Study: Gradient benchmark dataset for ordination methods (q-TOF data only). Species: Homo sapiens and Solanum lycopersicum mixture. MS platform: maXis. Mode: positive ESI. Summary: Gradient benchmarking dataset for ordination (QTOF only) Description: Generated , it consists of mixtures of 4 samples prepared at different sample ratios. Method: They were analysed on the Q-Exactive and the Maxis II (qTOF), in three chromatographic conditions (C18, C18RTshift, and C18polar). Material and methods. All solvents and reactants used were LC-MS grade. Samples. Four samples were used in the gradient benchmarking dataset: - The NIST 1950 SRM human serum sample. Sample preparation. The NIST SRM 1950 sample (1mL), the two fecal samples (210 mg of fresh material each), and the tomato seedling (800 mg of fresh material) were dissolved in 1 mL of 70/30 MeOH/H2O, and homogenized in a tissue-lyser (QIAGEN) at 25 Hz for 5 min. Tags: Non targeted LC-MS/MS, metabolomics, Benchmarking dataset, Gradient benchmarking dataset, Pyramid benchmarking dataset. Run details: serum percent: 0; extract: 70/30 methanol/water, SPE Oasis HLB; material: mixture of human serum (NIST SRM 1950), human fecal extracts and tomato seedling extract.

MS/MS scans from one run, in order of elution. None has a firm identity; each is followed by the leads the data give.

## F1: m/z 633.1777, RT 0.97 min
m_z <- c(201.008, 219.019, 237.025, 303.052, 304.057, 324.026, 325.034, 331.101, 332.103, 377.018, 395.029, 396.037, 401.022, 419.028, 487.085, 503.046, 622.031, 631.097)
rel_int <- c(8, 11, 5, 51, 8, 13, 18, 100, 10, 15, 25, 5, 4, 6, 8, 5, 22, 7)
ann <- c(NA, NA, "C7H9O9+", NA, NA, NA, NA, NA, NA, NA, NA, NA, NA, "C18H11O12+", "C21H20NaO12+", "C20H16NaO14+", NA, NA)
Identity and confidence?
Tentative composition C28H34NaO15+. This scan alone may not settle the call.
Candidates for C28H34O15 [M+Na]+, with the chance of each: Hesperidin, COc1ccc(C2CC(=O)c3c(O)cc(OC4OC(COC5OC(C)C(O)C(O)C5O)C(O)C(O)C4O)cc3O2)cc1O 0.13 | other 0.87

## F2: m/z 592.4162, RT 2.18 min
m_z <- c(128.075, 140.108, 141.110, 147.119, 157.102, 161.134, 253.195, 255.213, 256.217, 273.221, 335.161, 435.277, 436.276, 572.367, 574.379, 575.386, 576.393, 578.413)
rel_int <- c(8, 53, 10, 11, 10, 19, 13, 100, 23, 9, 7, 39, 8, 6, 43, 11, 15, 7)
ann <- c(NA, "C8H14NO+", NA, NA, "C12H13+", NA, "C19H25+", "C19H27+", NA, "C19H29O+", NA, "C25H39O6+", NA, NA, NA, NA, "C33H54NO7+", NA)
Which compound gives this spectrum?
Tentative composition C34H58NO7+. This spectrum alone may not be enough to confirm it.

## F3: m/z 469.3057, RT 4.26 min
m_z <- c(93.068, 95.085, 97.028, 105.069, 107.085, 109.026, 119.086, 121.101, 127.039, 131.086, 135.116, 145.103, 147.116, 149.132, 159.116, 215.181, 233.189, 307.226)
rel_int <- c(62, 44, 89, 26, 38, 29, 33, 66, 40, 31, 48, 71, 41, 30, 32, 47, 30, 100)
ann <- c("C7H9+", "C7H11+", "C5H5O2+", "C8H9+", "C8H11+", NA, "C9H11+", "C9H13+", "C6H7O3+", "C10H11+", "C10H15+", NA, "C11H15+", "C11H17+", "C12H15+", "C16H23+", "C16H25O+", "C19H31O3+")
Which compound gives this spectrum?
Tentative composition C28H41N2O4+.

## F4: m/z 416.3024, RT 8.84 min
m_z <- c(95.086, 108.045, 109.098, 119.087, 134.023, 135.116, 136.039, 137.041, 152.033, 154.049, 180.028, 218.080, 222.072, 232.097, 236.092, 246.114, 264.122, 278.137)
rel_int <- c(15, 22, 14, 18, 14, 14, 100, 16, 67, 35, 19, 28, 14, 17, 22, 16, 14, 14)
ann <- c("C7H11+", NA, NA, "C9H11+", NA, "C10H15+", NA, NA, "C7H6NO3+", "C7H8NO3+", NA, NA, NA, NA, NA, NA, NA, NA)
Identity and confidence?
Tentative composition C22H42NO6+. This spectrum alone may not be enough to confirm it.

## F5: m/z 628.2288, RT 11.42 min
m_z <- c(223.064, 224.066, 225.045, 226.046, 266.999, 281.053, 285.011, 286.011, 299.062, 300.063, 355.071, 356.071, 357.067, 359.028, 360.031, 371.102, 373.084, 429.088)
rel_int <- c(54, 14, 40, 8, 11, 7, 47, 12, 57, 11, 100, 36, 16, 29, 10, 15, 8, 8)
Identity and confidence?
Likely siloxane background ion.

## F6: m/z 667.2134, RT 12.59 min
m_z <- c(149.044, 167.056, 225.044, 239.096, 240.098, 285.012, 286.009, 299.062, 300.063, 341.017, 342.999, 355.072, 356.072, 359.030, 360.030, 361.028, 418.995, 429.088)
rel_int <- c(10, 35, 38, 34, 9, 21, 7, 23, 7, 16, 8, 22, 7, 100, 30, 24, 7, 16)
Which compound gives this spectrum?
Likely siloxane background ion.

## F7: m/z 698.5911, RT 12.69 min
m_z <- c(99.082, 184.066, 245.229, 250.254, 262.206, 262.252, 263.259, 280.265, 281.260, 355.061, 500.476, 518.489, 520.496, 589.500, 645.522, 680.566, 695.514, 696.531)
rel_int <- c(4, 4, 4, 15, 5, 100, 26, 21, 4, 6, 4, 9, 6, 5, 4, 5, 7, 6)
ann <- c(NA, NA, "C18H29+", "C17H32N+", NA, "C18H32N+", NA, "C18H34NO+", NA, NA, NA, "C34H64NO2+", NA, "C34H69O7+", NA, NA, NA, NA)
Annotation?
Tentative composition C41H80NO7+.

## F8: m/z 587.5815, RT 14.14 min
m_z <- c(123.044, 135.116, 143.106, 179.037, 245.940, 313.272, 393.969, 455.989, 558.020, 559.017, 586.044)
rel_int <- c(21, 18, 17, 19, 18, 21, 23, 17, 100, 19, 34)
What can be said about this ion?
Composition C37H76N2NaO+; not identified further. Another ion of the same compound would help confirm this.

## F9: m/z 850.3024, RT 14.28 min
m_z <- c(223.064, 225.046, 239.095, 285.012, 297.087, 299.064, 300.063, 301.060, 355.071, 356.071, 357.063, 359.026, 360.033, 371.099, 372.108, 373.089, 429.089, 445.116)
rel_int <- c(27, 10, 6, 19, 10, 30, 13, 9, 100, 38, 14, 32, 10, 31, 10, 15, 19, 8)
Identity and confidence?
Likely siloxane background ion. This scan alone may not settle the call.

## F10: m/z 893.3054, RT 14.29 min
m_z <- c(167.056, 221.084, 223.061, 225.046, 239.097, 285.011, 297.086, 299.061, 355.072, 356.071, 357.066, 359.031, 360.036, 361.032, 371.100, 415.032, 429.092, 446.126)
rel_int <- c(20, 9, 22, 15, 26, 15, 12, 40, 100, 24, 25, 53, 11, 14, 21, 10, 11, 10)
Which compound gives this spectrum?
Likely siloxane background ion.

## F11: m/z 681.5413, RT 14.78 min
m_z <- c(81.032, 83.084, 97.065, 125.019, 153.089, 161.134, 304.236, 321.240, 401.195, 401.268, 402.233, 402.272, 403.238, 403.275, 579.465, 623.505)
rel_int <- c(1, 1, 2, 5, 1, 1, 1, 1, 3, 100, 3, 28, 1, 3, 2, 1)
ann <- c(NA, NA, NA, NA, NA, NA, NA, NA, NA, "C25H37O4+", NA, NA, NA, NA, NA, NA)
Annotation?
Tentative composition C44H73O5+. This scan alone may not settle the call.
